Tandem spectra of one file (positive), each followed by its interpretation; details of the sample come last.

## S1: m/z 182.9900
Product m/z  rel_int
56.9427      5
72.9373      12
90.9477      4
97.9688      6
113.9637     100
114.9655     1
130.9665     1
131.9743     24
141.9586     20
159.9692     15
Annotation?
Reads as inorganic or metal-containing ion. tR 8.3 min.

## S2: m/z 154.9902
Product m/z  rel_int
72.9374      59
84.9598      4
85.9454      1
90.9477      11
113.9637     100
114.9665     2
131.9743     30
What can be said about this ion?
Reads as inorganic or metal-containing ion. tR 8.4 min.

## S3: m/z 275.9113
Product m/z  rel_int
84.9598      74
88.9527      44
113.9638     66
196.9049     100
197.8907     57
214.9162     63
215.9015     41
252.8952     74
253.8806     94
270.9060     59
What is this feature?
Reads as inorganic or metal-containing ion. tR 8.3 min.

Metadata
Source given for the study: environmental samples
Acquired on: Q Exactive
Preparation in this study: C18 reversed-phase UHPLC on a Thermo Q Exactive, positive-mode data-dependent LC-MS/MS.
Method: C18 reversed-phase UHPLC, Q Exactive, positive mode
Dataset: EMP 500 Metabolomics
MassIVE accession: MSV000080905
